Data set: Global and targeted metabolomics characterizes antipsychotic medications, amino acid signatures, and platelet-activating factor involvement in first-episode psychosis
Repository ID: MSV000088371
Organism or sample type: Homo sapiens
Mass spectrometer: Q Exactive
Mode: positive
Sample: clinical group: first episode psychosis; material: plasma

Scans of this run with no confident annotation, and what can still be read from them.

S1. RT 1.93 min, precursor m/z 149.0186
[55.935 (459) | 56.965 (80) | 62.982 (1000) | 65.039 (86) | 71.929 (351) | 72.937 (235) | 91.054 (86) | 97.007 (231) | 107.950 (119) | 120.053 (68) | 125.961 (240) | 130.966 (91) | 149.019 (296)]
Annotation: Likely inorganic or metal-containing ion.

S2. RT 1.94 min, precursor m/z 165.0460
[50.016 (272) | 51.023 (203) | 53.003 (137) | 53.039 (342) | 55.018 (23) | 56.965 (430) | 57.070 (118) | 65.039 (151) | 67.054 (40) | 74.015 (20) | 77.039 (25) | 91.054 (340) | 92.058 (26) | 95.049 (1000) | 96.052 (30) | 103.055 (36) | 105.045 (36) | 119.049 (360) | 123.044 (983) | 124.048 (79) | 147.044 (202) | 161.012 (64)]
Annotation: Low-mass fragments fit 91.054 C7H7+, 65.039 C5H5+, 53.039 C4H5+, 51.023 C4H3+. No formula scored well. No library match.

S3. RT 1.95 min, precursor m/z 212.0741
[50.016 (677) C4H2+• | 51.023 (962) C4H3+ (C6H11NO2S lost) | 52.027 (34) | 53.003 (126) C3HO+ (C7H13NOS lost) | 53.039 (816) C4H5+ (C6H9NO2S lost) | 54.042 (23) | 55.018 (37) | 55.055 (185) C4H7+ (C6H7NO2S lost) | 55.935 (110) | 56.965 (314) | 57.070 (99) C4H9+ (C6H5NO2S lost) | 60.958 (24) | 67.054 (39) | 69.070 (42) C5H9+ (C5H5NO2S lost) | 70.065 (487) C4H8N+ (C6H6O2S lost) | 71.073 (106) | 72.937 (28) | 77.038 (56) C6H5+ (C4H9NO2S lost) | 81.033 (44) C5H5O+ (C5H9NOS lost) | 81.070 (34) | 83.086 (31) | 90.948 (24) | 91.055 (23) | 93.070 (21) | 95.049 (1000) C6H7O+ (C4H7NOS lost) | 95.086 (35) | 96.052 (52) | 105.045 (183) | 109.101 (23) | 127.973 (22) | 141.000 (744) C6H5O2S+ (C4H9N lost) | 142.004 (47) | 170.027 (48) C7H8NO2S+ (C3H6 lost) | 188.925 (31) | 212.074 (385) C10H14NO2S+ (precursor)]
Annotation: Tentative composition C10H14NO2S+.
Structure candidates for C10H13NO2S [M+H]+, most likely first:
1-(benzenesulfonyl)pyrrolidine, O=S(=O)(c1ccccc1)N1CCCC1 0.44
other 0.56

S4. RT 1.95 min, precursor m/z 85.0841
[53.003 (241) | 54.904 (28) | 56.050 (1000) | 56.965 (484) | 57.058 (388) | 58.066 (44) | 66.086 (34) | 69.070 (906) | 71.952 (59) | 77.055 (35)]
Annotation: Tentative composition C5H10N+. The selected precursor is its M+1 isotope peak.

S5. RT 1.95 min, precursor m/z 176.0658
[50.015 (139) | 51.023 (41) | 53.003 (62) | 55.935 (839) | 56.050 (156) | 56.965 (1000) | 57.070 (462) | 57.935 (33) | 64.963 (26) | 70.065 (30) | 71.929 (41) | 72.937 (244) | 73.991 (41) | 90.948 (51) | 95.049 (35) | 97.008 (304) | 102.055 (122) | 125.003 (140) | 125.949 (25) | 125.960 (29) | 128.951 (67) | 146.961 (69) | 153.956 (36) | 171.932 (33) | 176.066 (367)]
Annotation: Low-mass fragments fit 102.055 C4H8NO2+. No formula scored well. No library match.

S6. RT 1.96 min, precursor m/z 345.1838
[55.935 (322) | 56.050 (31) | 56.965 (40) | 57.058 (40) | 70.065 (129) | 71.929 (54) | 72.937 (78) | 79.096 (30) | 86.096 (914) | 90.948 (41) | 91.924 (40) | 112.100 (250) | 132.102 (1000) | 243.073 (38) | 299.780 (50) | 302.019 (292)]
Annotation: Low-mass fragments fit 132.102 C6H14NO2+, 86.096 C5H12N+, 70.065 C4H8N+. No formula scored well. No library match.

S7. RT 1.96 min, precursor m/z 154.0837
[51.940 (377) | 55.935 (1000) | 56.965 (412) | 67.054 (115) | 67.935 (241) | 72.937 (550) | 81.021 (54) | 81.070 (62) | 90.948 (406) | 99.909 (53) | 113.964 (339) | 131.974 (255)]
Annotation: Composition C6H13NNaO2+; not identified further. This ion alone may not settle the call. Some main peaks are unassigned, so the spectrum may be mixed.

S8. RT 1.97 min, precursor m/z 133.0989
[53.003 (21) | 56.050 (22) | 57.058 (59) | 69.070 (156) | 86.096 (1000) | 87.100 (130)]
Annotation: Low-mass fragments fit 86.096 C5H12N+, 69.070 C5H9+. No formula scored well. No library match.

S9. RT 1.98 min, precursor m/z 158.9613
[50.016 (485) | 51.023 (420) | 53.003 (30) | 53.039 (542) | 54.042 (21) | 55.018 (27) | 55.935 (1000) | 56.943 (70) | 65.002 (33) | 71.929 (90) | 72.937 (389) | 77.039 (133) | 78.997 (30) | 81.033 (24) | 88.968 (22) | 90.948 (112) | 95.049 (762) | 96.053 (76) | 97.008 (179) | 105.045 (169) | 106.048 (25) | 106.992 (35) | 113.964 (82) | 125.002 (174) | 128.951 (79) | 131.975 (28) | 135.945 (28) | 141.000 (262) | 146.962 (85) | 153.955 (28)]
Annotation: Reads as iron adduct ion (FeC3H5NO3+).

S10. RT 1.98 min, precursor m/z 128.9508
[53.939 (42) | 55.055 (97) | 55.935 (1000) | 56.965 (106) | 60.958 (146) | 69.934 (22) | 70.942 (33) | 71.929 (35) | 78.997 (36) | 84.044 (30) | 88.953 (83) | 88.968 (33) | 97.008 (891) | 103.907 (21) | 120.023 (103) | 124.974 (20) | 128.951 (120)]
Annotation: Reads as iron adduct ion (FeC2H3NO2+).

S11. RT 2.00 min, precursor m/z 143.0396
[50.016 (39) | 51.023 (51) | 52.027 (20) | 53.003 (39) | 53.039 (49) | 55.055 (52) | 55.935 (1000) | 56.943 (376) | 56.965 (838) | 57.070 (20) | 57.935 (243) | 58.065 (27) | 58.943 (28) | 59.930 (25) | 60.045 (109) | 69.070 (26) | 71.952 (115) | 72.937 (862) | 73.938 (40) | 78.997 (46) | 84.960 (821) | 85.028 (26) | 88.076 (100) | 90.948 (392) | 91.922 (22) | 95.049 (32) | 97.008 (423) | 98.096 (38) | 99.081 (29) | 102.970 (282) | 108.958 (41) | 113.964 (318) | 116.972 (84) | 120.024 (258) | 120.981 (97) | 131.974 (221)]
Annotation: No formula scored well. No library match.

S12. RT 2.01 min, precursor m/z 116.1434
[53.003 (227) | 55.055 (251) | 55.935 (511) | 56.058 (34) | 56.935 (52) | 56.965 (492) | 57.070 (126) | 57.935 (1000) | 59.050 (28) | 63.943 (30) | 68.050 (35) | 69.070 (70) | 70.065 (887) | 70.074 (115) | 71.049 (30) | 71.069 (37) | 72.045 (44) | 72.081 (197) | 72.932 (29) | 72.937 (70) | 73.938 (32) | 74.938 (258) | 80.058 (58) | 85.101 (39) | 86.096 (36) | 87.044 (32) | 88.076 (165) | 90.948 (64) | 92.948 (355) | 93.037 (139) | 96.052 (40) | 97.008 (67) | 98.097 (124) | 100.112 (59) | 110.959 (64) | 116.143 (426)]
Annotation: Tentative composition C7H18N+. This scan alone may not settle the call. Some main peaks are unassigned, so the spectrum may be mixed.

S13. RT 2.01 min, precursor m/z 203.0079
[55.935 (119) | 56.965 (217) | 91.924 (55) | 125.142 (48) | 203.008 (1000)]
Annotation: Likely inorganic or metal-containing ion.

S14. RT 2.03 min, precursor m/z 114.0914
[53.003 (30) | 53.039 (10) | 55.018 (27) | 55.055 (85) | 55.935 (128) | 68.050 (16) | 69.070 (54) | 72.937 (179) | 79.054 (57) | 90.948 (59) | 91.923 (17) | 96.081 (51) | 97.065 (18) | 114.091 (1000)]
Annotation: Composition C6H12NO+; not identified further.

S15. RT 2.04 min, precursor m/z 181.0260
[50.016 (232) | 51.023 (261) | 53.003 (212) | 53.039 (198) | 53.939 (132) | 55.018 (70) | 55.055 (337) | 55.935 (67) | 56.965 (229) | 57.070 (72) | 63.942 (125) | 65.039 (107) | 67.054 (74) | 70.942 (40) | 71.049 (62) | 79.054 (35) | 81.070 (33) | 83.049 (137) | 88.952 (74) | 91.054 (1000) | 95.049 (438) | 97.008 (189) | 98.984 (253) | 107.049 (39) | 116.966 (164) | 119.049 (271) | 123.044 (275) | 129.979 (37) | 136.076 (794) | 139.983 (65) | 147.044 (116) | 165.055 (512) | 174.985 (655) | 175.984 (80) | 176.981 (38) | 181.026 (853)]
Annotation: Tentative composition C5H10O5P+. The call may need more than this one scan. Some main peaks are unassigned, so the spectrum may be mixed.

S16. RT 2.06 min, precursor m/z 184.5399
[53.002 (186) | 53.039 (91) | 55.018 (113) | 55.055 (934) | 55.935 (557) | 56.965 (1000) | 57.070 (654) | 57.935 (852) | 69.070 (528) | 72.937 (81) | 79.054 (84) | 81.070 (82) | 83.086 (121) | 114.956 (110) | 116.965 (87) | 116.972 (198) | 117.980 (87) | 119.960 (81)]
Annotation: No formula scored well. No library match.
